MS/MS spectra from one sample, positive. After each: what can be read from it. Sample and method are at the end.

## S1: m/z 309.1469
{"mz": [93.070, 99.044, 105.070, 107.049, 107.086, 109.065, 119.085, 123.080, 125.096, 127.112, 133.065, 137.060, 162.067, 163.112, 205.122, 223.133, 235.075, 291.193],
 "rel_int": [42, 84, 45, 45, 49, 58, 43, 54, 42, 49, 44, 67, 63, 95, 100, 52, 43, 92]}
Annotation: Tentative composition C20H21O3+. (p = 0.56). RT 4.0 min.
Peaks: 235.075: C16H11O2+ loss of C4H10O; 205.122: C13H17O2+; 163.112: C11H15O+; 162.067: C10H10O2+•; 137.060: C8H9O2+; 133.065: C9H9O+; 127.112: C8H15O+; 125.096: C8H13O+; 123.080: C8H11O+; 119.085: C9H11+; 109.065: C7H9O+; 107.086: C8H11+; 107.049: C7H7O+; 105.070: C8H9+; 99.044: C5H7O2+; 93.070: C7H9+

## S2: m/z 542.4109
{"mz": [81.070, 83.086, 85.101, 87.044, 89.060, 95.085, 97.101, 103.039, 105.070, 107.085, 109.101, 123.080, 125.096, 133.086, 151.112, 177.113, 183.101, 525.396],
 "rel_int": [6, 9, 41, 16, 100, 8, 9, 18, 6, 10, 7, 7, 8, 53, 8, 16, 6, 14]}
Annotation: Fragments with one fitting formula: 151.112 C10H15O+, 133.086 C6H13O3+, 125.096 C8H13O+, 123.080 C8H11O+, 109.101 C8H13+, 107.085 C8H11+, 105.070 C8H9+, 103.039 C4H7O3+, 97.101 C7H13+, 95.085 C7H11+, 89.060 C4H9O2+, 87.044 C4H7O2+, 85.101 C6H13+, 83.086 C6H11+, 81.070 C6H9+. No confident formula. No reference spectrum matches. RT 5.9 min.

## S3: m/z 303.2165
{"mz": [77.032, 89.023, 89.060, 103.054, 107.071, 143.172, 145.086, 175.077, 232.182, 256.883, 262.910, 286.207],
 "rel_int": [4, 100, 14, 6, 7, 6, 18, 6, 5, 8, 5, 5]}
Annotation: Tentative composition C16H31O5+. (p = 0.83). RT 6.7 min.
Peaks: 145.086: C7H13O3+; 107.071: C4H11O3+; 103.054: C8H7+; 89.060: C4H9O2+; 89.023: C3H5O3+

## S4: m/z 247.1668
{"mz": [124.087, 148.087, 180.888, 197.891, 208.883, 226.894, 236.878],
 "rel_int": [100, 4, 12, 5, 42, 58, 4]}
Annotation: Tentative composition C12H19N6+. Another ion of the same compound would help confirm this. Some main peaks are unassigned, so the spectrum may be mixed. RT 9.7 min.

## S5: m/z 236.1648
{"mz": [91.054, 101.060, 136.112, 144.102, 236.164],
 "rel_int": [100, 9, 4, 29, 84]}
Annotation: Likely formula C14H22NO2 ([M]+, ion C14H22NO2+). (p = 0.72). RT 1.3 min.
Ranked candidates for C14H22NO2 [M]+: 17% C[N+](C)(CCCCC(=O)O)Cc1ccccc1 (in silico); 83% not listed
Peaks: 236.164: C14H22NO2+ (precursor); 144.102: C7H14NO2+ loss of C7H8; 136.112: C9H14N+; 101.060: C5H9O2+; 91.054: C7H7+

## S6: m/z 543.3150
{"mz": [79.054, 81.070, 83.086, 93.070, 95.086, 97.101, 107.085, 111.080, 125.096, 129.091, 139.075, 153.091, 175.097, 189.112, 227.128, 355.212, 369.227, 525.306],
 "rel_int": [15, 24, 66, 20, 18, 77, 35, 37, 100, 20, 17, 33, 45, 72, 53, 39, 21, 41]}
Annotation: Tentative composition C28H47O10+. (p = 0.88). RT 5.0 min.
Peaks: 525.306: C28H45O9+ loss of H2O; 369.227: C20H33O6+; 355.212: C19H31O6+; 227.128: C12H19O4+; 189.112: C9H17O4+; 175.097: C8H15O4+; 153.091: C9H13O2+; 139.075: C8H11O2+; 129.091: C7H13O2+; 125.096: C8H13O+; 111.080: C7H11O+; 107.085: C8H11+; 97.101: C7H13+; 95.086: C7H11+; 93.070: C7H9+; 83.086: C6H11+; 81.070: C6H9+; 79.054: C6H7+

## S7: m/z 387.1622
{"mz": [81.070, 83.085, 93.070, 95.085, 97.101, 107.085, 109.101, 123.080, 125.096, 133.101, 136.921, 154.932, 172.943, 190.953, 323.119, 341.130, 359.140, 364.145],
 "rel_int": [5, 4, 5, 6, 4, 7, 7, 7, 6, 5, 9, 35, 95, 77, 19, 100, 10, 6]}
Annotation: Fragments with one fitting formula: 123.080 C8H11O+, 109.101 C8H13+, 107.085 C8H11+, 95.085 C7H11+. No confident formula. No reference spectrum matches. RT 5.3 min.

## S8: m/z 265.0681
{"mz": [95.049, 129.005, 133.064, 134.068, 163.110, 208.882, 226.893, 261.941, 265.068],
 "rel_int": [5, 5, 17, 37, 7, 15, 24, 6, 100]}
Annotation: Ion formula C11H14NaO6+; adduct and structure open. Another ion of the same compound would help confirm this. RT 1.1 min.

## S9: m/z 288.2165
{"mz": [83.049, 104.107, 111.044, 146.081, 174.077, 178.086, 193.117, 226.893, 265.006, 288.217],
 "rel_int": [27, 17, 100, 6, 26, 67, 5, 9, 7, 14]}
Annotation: Tentative composition C15H30NO4+. (p = 0.83). RT 1.1 min.
Peaks: 288.217: C15H30NO4+ (precursor); 174.077: C7H12NO4+; 146.081: C6H12NO3+; 111.044: C6H7O2+; 104.107: C5H14NO+; 83.049: C5H7O+

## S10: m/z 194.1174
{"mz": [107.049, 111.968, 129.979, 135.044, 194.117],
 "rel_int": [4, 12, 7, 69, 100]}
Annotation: Ion formula C11H16NO2+; adduct and structure open. This scan alone may not settle the call. (p = 0.98). RT 7.3 min.
Ranked candidates for C11H16NO2 [M]+: 33% (4-carboxyphenyl)methyl-trimethylazanium, C[N+](C)(C)Cc1ccc(C(=O)O)cc1; 67% not listed
Peaks: 194.117: C11H16NO2+ (precursor); 135.044: C8H7O2+ loss of C3H9N; 107.049: C7H7O+ loss of C4H9NO

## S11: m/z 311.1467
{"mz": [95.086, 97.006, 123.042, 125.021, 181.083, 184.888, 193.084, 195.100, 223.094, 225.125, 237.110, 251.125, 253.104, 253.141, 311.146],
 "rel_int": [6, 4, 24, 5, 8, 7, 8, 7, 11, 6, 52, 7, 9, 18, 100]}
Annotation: Likely formula C14H24O6 ([M+Na]+, ion C14H24NaO6+). (p = 0.85). RT 8.1 min.
Peaks: 311.146: C14H24NaO6+ (precursor); 253.141: C12H22NaO4+ loss of C2H2O2; 253.104: C11H18NaO5+ loss of C3H6O; 251.125: C12H20NaO4+ loss of C2H4O2; 237.110: C11H18NaO4+ loss of C3H6O2; 223.094: C10H16NaO4+ loss of C4H8O2; 195.100: C9H16NaO3+; 193.084: C9H14NaO3+; 181.083: C8H14NaO3+; 125.021: C4H6NaO3+; 123.042: C5H8NaO2+; 95.086: C7H11+

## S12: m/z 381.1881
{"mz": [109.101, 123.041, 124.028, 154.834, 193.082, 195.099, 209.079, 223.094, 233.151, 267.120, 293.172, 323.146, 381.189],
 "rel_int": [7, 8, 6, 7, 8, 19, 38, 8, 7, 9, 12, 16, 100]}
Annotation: Tentative composition C18H30NaO7+. (p = 0.79). RT 8.1 min.
Peaks: 381.189: C18H30NaO7+ (precursor); 323.146: C15H24NaO6+ loss of C3H6O; 293.172: C15H26NaO4+ loss of C3H4O3; 267.120: C12H20NaO5+; 233.151: C13H22NaO2+; 223.094: C10H16NaO4+; 209.079: C9H14NaO4+; 195.099: C9H16NaO3+; 193.082: C9H14NaO3+; 123.041: C5H8NaO2+; 109.101: C8H13+

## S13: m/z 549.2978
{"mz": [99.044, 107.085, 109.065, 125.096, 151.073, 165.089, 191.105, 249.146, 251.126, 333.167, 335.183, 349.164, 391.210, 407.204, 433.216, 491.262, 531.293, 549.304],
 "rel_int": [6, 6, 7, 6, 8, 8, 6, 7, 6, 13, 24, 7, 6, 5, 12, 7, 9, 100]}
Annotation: Fragments with one fitting formula: 125.096 C8H13O+, 109.065 C7H9O+, 107.085 C8H11+, 99.044 C5H7O2+. No confident formula. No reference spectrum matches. RT 4.5 min.

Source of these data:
Species named by the depositors: Homo sapiens
MS platform: Q Exactive
Preparation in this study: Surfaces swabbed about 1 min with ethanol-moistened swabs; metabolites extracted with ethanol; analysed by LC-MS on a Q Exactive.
Extract: ethanol
Material: surface swab
Setting: house
Study: Homechem LCMS data
Accession: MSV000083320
